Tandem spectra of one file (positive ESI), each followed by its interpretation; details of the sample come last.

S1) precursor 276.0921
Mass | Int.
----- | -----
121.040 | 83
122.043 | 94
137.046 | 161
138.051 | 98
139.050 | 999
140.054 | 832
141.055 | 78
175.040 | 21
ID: Low-mass fragments fit 137.046 C5H5N4O+. tR 1.4 min.

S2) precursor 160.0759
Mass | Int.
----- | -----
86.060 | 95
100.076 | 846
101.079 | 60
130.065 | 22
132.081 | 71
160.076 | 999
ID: Ion formula C10H10NO+; adduct and structure open. tR 0.8 min.

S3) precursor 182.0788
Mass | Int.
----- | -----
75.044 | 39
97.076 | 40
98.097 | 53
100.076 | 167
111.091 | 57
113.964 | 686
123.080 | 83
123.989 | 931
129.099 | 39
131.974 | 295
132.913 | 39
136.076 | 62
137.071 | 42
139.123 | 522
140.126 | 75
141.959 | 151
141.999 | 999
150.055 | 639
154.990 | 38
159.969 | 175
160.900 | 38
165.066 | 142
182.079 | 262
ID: Low-mass fragments fit 123.080 C8H11O+, 100.076 C5H10NO+, 98.097 C6H12N+. tR 0.9 min.

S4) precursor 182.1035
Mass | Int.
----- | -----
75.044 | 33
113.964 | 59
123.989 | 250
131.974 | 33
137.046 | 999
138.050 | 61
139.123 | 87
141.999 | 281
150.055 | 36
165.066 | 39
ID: Losses from the precursor: C2H7N to 137.046. Low-mass fragments fit 137.046 C5H5N4O+. tR 1.3 min.

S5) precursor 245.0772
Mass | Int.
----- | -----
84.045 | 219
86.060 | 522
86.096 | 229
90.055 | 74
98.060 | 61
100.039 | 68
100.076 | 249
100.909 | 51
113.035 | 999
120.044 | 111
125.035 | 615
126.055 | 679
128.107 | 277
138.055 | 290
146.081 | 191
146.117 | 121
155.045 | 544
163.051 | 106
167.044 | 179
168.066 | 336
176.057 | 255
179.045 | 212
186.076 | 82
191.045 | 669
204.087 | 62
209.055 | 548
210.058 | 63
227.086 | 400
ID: [M+H]+ of C9H12N2O6, probably Pseudouridine, O=c1[nH]cc(C2OC(CO)C(O)C2O)c(=O)[nH]1. Confidence 0.80. tR 1.1 min.
Fragment ions: 209.055: C9H9N2O4+; 191.045: C9H7N2O3+; 186.076: C8H12NO4+; 179.045: C8H7N2O3+; 168.066: C8H10NO3+; 167.044: C7H7N2O3+; 163.051: C8H7N2O2+; 155.045: C6H7N2O3+; 146.081: C6H12NO3+; 138.055: C7H8NO2+; 126.055: C6H8NO2+; 125.035: C5H5N2O2+; 120.044: C7H6NO+; 113.035: C4H5N2O2+ from *c1c[nH]c(=O)[nH]c1=O; 100.076: C5H10NO+; 100.039: C4H6NO2+; 98.060: C5H8NO+; 90.055: C3H8NO2+; 86.060: C4H8NO+; 84.045: C4H6NO+
Ranked candidates for C9H12N2O6 [M+H]+: Pseudouridine, O=c1[nH]cc(C2OC(CO)C(O)C2O)c(=O)[nH]1: 0.80; 5-(3,4,5-trihydroxyoxan-2-yl)-1H-pyrimidine-2,4-dione, O=c1[nH]cc(C2OCC(O)C(O)C2O)c(=O)[nH]1: 0.09; none of these: 0.11

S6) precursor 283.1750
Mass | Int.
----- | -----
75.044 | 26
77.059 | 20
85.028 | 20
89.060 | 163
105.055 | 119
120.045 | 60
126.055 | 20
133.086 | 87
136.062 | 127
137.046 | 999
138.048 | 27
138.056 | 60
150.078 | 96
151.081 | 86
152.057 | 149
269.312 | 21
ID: Ion formula C12H27O7+; adduct and structure open. tR 1.1 min.

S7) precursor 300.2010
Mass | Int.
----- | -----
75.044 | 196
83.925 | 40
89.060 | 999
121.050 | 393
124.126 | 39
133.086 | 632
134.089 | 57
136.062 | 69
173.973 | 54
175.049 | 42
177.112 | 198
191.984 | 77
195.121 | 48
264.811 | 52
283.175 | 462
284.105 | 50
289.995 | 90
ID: [M+NH4]+ of C12H26O7; probably Hexaethylene glycol, OCCOCCOCCOCCOCCOCCO or a near isomer. Likely class: Organooxygen compounds. Confidence 0.78. tR 1.2 min.
Fragment ions: 283.175: C12H27O7+; 133.086: C6H13O3+; 121.050: C4H9O4+; 89.060: C4H9O2+; 75.044: C3H7O2+
Ranked candidates for C12H26O7 [M+NH4]+: Hexaethylene glycol, OCCOCCOCCOCCOCCOCCO: 0.45; none of these: 0.55

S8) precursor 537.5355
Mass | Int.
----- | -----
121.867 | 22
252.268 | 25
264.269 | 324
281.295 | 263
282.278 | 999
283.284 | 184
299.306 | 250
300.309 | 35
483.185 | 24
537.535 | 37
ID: Best ion formula, uncertain: C34H69N2O2+. tR 0.9 min.

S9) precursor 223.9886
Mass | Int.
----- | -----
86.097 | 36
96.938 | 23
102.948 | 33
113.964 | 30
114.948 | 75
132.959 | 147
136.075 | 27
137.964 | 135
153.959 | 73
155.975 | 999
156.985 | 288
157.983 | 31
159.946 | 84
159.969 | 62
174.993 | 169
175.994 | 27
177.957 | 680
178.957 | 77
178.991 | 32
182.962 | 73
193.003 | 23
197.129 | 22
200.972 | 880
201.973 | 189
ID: Reads as inorganic or metal-containing ion. Confidence 0.80. tR 1.1 min.

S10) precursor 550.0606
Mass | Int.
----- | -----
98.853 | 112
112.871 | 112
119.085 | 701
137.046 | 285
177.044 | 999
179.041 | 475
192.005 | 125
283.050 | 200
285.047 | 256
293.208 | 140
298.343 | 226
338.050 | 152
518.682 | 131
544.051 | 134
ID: Low-mass fragments fit 137.046 C5H5N4O+, 119.085 C9H11+. tR 1.5 min.

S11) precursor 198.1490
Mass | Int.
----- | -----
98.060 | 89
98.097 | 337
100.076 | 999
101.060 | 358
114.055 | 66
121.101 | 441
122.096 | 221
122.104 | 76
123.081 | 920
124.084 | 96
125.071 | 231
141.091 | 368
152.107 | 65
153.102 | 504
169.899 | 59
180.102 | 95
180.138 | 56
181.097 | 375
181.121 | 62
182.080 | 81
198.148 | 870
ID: Ion C11H20NO2+, likely [M+H]+ of C11H19NO2; structure open. Confidence 0.71. tR 0.8 min.
Fragment ions: 198.148: precursor; 180.138: C11H18NO+; 152.107: C9H14NO+; 141.091: C8H13O2+; 123.081: C8H11O+; 122.096: C8H12N+; 121.101: C9H13+; 114.055: C5H8NO2+; 101.060: C5H9O2+; 100.076: C5H10NO+; 98.097: C6H12N+; 98.060: C5H8NO+

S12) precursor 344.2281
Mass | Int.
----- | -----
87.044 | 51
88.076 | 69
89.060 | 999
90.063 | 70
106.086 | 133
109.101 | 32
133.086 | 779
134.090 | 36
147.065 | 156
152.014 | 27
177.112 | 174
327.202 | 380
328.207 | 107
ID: [M+NH4]+ of C14H30O8; best candidate, uncertain: heptaethylene glycol, OCCOCCOCCOCCOCCOCCOCCO. Likely class: Organooxygen compounds. Confidence 0.66. tR 1.5 min.
Fragment ions: 327.202: C14H31O8+; 177.112: C8H17O4+; 147.065: C6H11O4+; 133.086: C6H13O3+; 89.060: C4H9O2+; 87.044: C4H7O2+
Ranked candidates for C14H30O8 [M+NH4]+: heptaethylene glycol, OCCOCCOCCOCCOCCOCCOCCO: 0.66; none of these: 0.34

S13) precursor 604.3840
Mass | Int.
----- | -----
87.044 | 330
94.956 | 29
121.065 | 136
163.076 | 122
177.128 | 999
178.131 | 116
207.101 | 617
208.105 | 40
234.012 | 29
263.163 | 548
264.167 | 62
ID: [M+NH4]+ of C34H50O8, probably Cc1cc(CCC(=O)OCCOCCOCCOC(=O)CCc2cc(C)c(O)c(C(C)(C)C)c2)cc(C(C)(C)C)c1O. Likely class: Benzene and substituted derivatives. Confidence 0.85. tR 1.1 min.
Fragment ions: 263.163: C16H23O3+ from *CCOC(=O)CCc1cc(C)c(O)c(C(C)(C)C)c1; 207.101: C12H15O3+; 177.128: C12H17O+ from *Cc1cc(C)c(O)c(C(C)(C)C)c1; 163.076: C10H11O2+; 121.065: C8H9O+; 87.044: C4H7O2+
Ranked candidates for C34H50O8 [M+NH4]+: Cc1cc(CCC(=O)OCCOCCOCCOC(=O)CCc2cc(C)c(O)c(C(C)(C)C)c2)cc(C(C)(C)C)c1O: 0.85; none of these: 0.15

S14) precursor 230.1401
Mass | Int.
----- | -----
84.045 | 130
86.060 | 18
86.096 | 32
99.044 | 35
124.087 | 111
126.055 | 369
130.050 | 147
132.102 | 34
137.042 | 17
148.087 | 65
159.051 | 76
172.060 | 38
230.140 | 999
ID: Best ion formula, uncertain: C12H16N5+. A better scan would help confirm this. tR 1.0 min.

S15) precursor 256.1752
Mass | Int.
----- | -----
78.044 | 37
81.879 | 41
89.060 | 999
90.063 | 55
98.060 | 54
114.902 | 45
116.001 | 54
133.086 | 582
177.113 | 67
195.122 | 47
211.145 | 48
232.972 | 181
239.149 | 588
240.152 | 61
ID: [M+NH4]+ of C10H22O6; best candidate, uncertain: pentaethylene glycol, OCCOCCOCCOCCOCCO. Likely class: Organooxygen compounds. Confidence 0.51. tR 0.8 min.
Fragment ions: 239.149: C10H23O6+; 133.086: C6H13O3+; 89.060: C4H9O2+
Ranked candidates for C10H22O6 [M+NH4]+: pentaethylene glycol, OCCOCCOCCOCCOCCO: 0.51; none of these: 0.49

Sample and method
Organism or sample type: Homo sapiens
Acquired on: Q Exactive
Sample metadata: aspergillus reads: present; treatment: tobramycin; material: sputum; method: HILIC positive DDA Q Exactive; extract: methanol, then water/methanol 4:1; clinical group: cystic fibrosis
Title: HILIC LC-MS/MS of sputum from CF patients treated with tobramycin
